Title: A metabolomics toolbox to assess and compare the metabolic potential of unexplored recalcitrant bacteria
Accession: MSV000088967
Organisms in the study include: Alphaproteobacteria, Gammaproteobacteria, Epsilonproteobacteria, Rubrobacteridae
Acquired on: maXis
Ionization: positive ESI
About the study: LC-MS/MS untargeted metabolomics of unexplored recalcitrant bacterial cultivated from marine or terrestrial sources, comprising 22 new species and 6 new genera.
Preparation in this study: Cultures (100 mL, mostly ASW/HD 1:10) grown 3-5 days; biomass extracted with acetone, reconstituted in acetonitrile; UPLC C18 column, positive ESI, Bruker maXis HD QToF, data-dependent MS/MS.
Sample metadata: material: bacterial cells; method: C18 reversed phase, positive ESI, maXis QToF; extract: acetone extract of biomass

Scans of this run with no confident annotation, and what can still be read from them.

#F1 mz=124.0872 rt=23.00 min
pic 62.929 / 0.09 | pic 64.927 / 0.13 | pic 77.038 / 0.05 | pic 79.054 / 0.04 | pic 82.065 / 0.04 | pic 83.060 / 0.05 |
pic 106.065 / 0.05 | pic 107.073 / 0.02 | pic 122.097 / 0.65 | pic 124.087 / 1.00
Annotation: Ion formula probably C6H10N3+. This spectrum alone may not be enough to confirm it.

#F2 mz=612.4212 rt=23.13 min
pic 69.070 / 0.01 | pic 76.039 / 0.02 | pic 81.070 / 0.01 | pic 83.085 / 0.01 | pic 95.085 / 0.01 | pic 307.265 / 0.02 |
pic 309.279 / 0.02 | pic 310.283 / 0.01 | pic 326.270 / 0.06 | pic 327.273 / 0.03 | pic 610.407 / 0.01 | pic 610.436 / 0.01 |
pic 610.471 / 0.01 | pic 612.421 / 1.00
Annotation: Small ions: 95.085 C7H11+, 83.085 C6H11+, 81.070 C6H9+, 76.039 C2H6NO2+, 69.070 C5H9+. No formula scored well. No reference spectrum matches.

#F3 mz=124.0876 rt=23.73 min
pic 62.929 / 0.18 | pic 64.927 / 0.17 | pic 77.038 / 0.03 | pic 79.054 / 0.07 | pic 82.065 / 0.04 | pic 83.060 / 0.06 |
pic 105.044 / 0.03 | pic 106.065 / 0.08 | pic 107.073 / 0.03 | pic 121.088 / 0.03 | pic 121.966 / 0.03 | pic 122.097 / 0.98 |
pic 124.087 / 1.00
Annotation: Ion formula probably C6H10N3+.

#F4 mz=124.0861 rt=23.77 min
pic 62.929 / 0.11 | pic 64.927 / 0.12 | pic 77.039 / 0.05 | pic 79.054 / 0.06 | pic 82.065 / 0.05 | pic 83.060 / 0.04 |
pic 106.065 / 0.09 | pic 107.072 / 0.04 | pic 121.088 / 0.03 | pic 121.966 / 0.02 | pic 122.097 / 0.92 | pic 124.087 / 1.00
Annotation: Small ions: 82.065 C5H8N+, 79.054 C6H7+, 77.039 C6H5+. No formula scored well. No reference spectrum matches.

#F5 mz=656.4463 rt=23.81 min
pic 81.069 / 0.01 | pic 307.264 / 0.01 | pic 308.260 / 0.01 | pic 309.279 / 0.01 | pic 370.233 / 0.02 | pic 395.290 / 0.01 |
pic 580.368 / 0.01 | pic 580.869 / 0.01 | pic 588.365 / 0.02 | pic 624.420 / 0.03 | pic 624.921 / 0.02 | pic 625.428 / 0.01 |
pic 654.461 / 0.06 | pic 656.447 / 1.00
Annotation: Mass differences fit CH4O to 624.420. Small ions: 81.069 C6H9+. No formula scored well. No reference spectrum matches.

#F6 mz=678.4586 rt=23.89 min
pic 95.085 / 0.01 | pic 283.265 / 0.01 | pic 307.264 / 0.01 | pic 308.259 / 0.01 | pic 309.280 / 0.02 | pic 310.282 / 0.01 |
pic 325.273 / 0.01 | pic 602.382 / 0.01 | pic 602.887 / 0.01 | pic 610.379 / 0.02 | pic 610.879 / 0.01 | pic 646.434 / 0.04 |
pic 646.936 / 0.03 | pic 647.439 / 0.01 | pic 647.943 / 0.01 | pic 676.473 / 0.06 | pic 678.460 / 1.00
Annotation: Mass differences fit CH4O to 646.434. Small ions: 95.085 C7H11+. No formula scored well. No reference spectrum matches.

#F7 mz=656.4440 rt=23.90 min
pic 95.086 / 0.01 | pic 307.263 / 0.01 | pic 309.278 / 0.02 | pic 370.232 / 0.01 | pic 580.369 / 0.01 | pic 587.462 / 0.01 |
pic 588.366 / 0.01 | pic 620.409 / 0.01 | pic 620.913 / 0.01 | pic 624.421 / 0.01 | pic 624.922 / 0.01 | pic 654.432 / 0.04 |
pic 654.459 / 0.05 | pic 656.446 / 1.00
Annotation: Mass differences fit CH4O to 624.421. Small ions: 95.086 C7H11+. No formula scored well. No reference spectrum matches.

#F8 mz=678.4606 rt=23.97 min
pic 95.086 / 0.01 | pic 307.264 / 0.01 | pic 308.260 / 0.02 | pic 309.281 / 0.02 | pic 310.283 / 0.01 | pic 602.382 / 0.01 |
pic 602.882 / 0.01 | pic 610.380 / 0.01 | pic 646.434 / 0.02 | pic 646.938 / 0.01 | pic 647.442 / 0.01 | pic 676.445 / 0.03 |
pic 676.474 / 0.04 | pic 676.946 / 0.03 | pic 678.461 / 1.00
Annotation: Mass differences fit CH4O to 646.434. Small ions: 95.086 C7H11+. No formula scored well. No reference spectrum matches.

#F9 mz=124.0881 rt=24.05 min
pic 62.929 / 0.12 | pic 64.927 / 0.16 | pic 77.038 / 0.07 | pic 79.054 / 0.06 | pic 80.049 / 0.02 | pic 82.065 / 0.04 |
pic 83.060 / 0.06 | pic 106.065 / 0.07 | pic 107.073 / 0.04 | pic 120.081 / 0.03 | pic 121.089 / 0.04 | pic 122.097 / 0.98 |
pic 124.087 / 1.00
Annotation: Small ions: 83.060 C4H7N2+, 79.054 C6H7+, 77.038 C6H5+. No formula scored well. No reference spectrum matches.

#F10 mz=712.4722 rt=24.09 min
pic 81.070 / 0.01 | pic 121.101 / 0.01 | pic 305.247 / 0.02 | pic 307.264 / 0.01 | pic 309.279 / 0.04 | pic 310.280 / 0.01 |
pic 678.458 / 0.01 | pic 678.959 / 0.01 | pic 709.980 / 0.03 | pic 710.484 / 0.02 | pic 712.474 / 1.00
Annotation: Small ions: 121.101 C9H13+, 81.070 C6H9+. No formula scored well. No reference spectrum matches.

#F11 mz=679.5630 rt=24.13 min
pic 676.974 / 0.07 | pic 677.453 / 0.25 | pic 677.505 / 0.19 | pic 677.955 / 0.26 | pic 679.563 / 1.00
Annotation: Likely inorganic or metal-containing ion.

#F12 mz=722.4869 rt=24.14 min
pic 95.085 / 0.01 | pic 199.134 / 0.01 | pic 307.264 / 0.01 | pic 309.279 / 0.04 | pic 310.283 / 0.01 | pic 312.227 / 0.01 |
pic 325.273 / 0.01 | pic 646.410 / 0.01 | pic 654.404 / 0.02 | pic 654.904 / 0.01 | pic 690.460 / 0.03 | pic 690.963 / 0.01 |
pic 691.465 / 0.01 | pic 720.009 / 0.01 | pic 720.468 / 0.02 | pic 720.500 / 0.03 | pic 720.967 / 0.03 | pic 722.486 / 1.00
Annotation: Mass differences fit CH4O to 690.460. Small ions: 95.085 C7H11+. No formula scored well. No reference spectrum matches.

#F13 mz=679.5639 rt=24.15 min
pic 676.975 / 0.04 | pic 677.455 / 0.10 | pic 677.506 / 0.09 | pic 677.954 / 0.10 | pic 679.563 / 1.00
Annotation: Likely inorganic or metal-containing ion.

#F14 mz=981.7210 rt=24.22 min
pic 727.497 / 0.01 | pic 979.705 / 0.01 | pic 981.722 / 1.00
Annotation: Ion formula probably C54H102NaO13+. Another ion of the same compound would help confirm this.

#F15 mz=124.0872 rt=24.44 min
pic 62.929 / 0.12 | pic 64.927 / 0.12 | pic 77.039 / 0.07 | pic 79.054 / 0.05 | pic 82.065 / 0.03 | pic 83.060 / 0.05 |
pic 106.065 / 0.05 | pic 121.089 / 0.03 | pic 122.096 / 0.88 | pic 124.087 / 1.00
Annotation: Ion formula probably C6H10N3+.
